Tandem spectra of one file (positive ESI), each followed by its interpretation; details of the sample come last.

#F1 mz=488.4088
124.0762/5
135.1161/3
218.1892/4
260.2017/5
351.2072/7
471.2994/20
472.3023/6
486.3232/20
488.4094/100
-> Fragments with one fitting formula: 124.0762 C7H10NO+. No confident formula. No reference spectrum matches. Eluted at 907 s.

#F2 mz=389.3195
157.1004/30 [C12H13+]
159.1166/9 [C12H15+]
183.1157/5 [C14H15+]
195.1162/13 [C15H15+]
197.1313/5 [C15H17+]
209.1317/11 [C16H17+]
211.1477/5 [C16H19+]
223.1476/13 [C17H19+]
235.1481/6 [C18H19+]
389.3194/100 [C29H41+ precursor]
-> Tentative composition C29H41+. This scan alone may not settle the call. Eluted at 870 s.

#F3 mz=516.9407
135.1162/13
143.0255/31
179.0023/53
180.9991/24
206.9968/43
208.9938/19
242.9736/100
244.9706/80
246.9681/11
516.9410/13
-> No confident formula. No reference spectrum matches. Eluted at 912 s.

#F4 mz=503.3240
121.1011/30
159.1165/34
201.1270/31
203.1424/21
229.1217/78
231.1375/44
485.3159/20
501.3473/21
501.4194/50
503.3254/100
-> Fragments with one fitting formula: 159.1165 C12H15+. No confident formula. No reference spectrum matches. Eluted at 873 s.

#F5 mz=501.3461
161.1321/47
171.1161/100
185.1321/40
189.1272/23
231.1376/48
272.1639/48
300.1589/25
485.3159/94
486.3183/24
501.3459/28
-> Fragments with one fitting formula: 171.1161 C13H15+, 161.1321 C12H17+. Ranked ion formulas (unconfirmed): C33H45N2O2+, score 0.44. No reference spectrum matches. Eluted at 889 s.

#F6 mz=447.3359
80.0493/4 [C5H6N+]
149.1329/2 [C11H17+]
216.1738/8 [C15H22N+]
241.1695/3 [C16H21N2+]
312.1954/14
313.1983/3
429.3258/5 [C30H41N2+ (loss of H2O)]
430.3255/2
445.3205/3
447.3360/100 [C30H43N2O+ precursor]
-> Tentative composition C30H43N2O+. This scan alone may not settle the call. Eluted at 910 s.

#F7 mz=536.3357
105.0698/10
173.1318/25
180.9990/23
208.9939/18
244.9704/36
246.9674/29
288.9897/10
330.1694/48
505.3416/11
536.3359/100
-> Fragments with one fitting formula: 173.1318 C13H17+, 105.0698 C8H9+. No confident formula. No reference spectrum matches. Eluted at 868 s.

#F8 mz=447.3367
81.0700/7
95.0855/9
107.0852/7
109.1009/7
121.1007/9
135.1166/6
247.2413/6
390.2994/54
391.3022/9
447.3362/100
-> Fragments with one fitting formula: 109.1009 C8H13+, 107.0852 C8H11+, 95.0855 C7H11+, 81.0700 C6H9+. No confident formula. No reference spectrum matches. Eluted at 845 s.

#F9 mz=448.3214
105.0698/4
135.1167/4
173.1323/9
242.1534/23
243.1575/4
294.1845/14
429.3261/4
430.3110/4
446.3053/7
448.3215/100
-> Losses from the precursor: H2O to 430.3110. Ranked ion formulas (unconfirmed): C30H42NO2+, score 0.81. Assuming C30H42NO2+: main product ions: 430.3110 C30H40NO+, 294.1845 C20H24NO+, 242.1534 C16H20NO+, 173.1323 C13H17+, 105.0698 C8H9+. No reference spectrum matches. Eluted at 923 s.

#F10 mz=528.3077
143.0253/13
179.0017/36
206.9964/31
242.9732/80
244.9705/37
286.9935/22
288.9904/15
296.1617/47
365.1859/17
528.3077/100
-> Tentative composition C32H43NNaO4+. Another ion of the same compound would help confirm this. Some main peaks are unassigned, so the spectrum may be mixed. Eluted at 915 s.

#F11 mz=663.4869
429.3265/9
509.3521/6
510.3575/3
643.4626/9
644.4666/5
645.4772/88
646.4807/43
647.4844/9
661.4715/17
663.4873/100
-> Losses from the precursor: H2O to 645.4772. Ranked ion formulas (unconfirmed): C36H73O6P2+, score 0.72. The first would be C36H72O6P2 as [M+H]+. Assuming C36H73O6P2+: peaks explained: 645.4772 C36H71O5P2+, 509.3521 C26H55O5P2+, 429.3265 C21H51O4P2+. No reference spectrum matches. Eluted at 919 s.

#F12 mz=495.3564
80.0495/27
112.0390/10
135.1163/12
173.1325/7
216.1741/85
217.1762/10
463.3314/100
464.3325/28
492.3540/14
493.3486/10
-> Losses from the precursor: CH4O to 463.3314. Ranked ion formulas (unconfirmed): C31H47N2O3+, score 0.50. The first would be C31H46N2O3 as [M+H]+. Assuming C31H47N2O3+: peaks explained: 463.3314 C30H43N2O2+, 216.1741 C15H22N+, 173.1325 C13H17+, 112.0390 C5H6NO2+, 80.0495 C5H6N+. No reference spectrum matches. Eluted at 884 s.

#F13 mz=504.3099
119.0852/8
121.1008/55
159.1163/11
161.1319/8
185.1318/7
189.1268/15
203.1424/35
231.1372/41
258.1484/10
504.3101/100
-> Ranked ion formulas (unconfirmed): C32H42NO4+, score 0.64. Assuming C32H42NO4+: main product ions: 258.1484 C16H20NO2+, 231.1372 C15H19O2+, 203.1424 C14H19O+, 189.1268 C13H17O+, 185.1318 C14H17+, 161.1319 C12H17+, 159.1163 C12H15+, 119.0852 C9H11+. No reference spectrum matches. Eluted at 877 s.

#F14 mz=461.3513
293.2005/6 [C20H25N2+]
294.2055/2
295.2157/2 [C20H27N2+]
307.2167/2 [C21H27N2+]
321.2320/2 [C22H29N2+]
429.3257/33 [C30H41N2+ (loss of CH4O)]
430.3290/10
431.3324/1
459.3365/2
461.3517/100 [C31H45N2O+ precursor]
-> Tentative composition C31H45N2O+. Eluted at 836 s.

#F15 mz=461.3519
135.1168/2
173.1322/2 [C13H17+]
293.2007/5 [C20H25N2+]
295.2160/2 [C20H27N2+]
307.2167/2 [C21H27N2+]
321.2310/2 [C22H29N2+]
429.3258/35 [C30H41N2+ (loss of CH4O)]
430.3289/11
431.3326/2
461.3520/100 [C31H45N2O+ precursor]
-> Tentative composition C31H45N2O+. Eluted at 906 s.

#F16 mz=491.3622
258.1855/3 [C17H24NO+]
291.1863/4 [C20H23N2+]
323.2109/3 [C21H27N2O+]
427.3110/21 [C30H39N2+ (loss of C2H8O2)]
428.3148/6
459.3364/56 [C31H43N2O+ (loss of CH4O)]
460.3396/18
461.3441/3
489.3454/2
491.3621/100 [C32H47N2O2+ precursor]
-> Tentative composition C32H47N2O2+. Eluted at 840 s.

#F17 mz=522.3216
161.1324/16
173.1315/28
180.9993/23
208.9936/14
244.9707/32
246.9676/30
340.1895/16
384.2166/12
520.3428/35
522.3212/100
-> Fragments with one fitting formula: 173.1315 C13H17+, 161.1324 C12H17+. No confident formula. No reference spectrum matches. Eluted at 908 s.

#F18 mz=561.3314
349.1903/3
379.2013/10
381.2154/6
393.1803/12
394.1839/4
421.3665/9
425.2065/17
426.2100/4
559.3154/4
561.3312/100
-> Ranked ion formulas (unconfirmed): C34H45N2O5+, score 0.15. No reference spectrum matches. Eluted at 869 s.

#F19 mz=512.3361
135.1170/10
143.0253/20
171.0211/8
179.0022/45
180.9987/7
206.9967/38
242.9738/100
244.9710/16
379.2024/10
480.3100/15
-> Losses from the precursor: CH4O to 480.3100. No confident formula. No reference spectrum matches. Eluted at 892 s.

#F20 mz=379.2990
105.0692/23 [C8H9+]
107.0852/33 [C8H11+]
109.1010/40 [C8H13+]
149.1322/23 [C11H17+]
157.1006/25 [C12H13+]
159.1163/31 [C12H15+]
227.1781/23 [C17H23+]
361.2878/46 [C27H37+ (loss of H2O)]
365.3195/100
379.2979/43 [C27H39O+ precursor]
-> Ion formula C27H39O+; adduct and structure open. Another ion of the same compound would help confirm this. Eluted at 863 s.

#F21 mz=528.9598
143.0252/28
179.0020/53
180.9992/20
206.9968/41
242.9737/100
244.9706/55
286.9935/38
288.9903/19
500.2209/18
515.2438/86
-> No confident formula. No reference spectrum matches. Eluted at 922 s.

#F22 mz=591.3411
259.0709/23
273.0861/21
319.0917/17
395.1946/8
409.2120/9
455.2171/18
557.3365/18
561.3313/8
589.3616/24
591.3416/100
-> Losses from the precursor: CH2O to 561.3313. No confident formula. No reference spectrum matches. Eluted at 854 s.

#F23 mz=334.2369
88.1119/24 [C5H14N+]
93.0698/7 [C7H9+]
105.0698/5 [C8H9+]
131.0846/5 [C10H11+]
135.1171/6
219.1386/8 [C14H19O2+]
247.1324/14 [C15H19O3+ (loss of C5H13N)]
316.2269/5 [C20H30NO2+ (loss of H2O)]
332.2577/19
334.2369/100 [C20H32NO3+ precursor]
-> C20H32NO3+; most likely C20H31NO3 as [M+H]+. No structure assigned. Eluted at 901 s.

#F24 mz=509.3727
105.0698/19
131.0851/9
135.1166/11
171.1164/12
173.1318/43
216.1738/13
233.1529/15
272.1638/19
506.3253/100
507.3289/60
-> Fragments with one fitting formula: 173.1318 C13H17+, 171.1164 C13H15+, 131.0851 C10H11+, 105.0698 C8H9+. No confident formula. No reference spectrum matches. Eluted at 907 s.

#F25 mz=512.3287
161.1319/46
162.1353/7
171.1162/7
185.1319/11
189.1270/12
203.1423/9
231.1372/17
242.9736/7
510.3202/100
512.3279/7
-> Fragments with one fitting formula: 171.1162 C13H15+, 161.1319 C12H17+. No confident formula. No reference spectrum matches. Eluted at 922 s.

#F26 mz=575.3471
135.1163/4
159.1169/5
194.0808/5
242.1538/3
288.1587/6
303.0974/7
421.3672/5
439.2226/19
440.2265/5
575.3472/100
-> Fragments with one fitting formula: 159.1169 C12H15+. No confident formula. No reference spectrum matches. Eluted at 901 s.

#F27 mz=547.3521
365.1855/2
379.2011/6 [C23H27N2O3+]
487.3318/3
515.3259/100 [C33H43N2O3+ (loss of CH4O)]
516.3291/36
517.3323/6
547.3521/51 [C34H47N2O4+ precursor]
-> C34H47N2O4+; most likely C34H46N2O4 as [M+H]+. No structure assigned. Eluted at 867 s.

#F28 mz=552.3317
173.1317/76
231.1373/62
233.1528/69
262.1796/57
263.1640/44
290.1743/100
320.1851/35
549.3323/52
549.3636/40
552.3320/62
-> Ranked ion formulas (unconfirmed): C33H46NO6+, score 0.52. Assuming C33H46NO6+: peaks explained: 320.1851 C18H26NO4+, 290.1743 C17H24NO3+, 263.1640 C16H23O3+, 262.1796 C16H24NO2+, 233.1528 C15H21O2+, 231.1373 C15H19O2+, 173.1317 C13H17+. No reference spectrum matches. Eluted at 893 s.

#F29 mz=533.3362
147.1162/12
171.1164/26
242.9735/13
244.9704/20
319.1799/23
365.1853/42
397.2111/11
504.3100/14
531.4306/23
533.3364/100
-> Fragments with one fitting formula: 171.1164 C13H15+, 147.1162 C11H15+. No confident formula. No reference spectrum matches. Eluted at 915 s.

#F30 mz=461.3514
173.1319/2 [C13H17+]
293.2007/8 [C20H25N2+]
294.2057/2
295.2158/3 [C20H27N2+]
307.2162/3 [C21H27N2+]
321.2318/3 [C22H29N2+]
429.3258/48 [C30H41N2+ (loss of CH4O)]
430.3292/17
431.3322/3
461.3528/100 [C31H45N2O+ precursor]
-> Tentative composition C31H45N2O+. Eluted at 870 s.

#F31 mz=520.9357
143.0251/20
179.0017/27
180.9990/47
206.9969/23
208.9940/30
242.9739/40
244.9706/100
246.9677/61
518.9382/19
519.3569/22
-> No confident formula. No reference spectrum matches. Eluted at 832 s.

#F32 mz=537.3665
105.0698/14 [C8H9+]
173.1319/33 [C13H17+]
270.1484/11 [C17H20NO2+]
271.1554/10 [C17H21NO2+•]
272.1633/11 [C17H22NO2+]
298.1433/21 [C18H20NO3+]
459.3362/21 [C31H43N2O+ (loss of C2H6O3)]
504.3102/100
505.3408/89 [C32H45N2O3+ (loss of CH4O)]
506.3443/30
-> C33H49N2O4+; most likely C33H48N2O4 as [M+H]+. No structure assigned. This scan alone may not settle the call. Eluted at 901 s.

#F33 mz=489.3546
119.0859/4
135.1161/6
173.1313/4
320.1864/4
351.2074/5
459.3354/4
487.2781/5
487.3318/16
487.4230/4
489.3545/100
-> Fragments with one fitting formula: 173.1313 C13H17+, 119.0859 C9H11+. No confident formula. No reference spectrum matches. Eluted at 931 s.

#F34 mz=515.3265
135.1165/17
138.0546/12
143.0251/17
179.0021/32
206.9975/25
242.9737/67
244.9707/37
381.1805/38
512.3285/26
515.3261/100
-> No confident formula. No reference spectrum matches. Eluted at 922 s.

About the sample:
Organism or sample type: Dysidea (sponge)
Extract: dichloromethane-methanol (1:1)
Material: frozen sponge tissue
Setting: Solomon Islands
Method: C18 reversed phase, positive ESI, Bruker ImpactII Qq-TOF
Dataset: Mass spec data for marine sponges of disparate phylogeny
